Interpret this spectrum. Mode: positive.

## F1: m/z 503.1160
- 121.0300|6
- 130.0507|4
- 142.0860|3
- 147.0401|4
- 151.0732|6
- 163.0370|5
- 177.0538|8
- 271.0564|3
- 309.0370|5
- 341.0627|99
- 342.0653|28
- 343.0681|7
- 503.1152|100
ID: Precursor loses C6H10O5 to 341.0627. Tentative formulas, best first: C16H27N2O14S+ (score 0.22, explains 100%). RT = 148 s

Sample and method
Organism: Solanum tuberosum
Instrument: maXis
Preparation in this study: C18 reversed-phase UHPLC on a Bruker maXis Impact, positive polarity, LC-MS and LC-MS/MS.
This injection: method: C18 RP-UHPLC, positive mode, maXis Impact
Data set: Food potato 2018
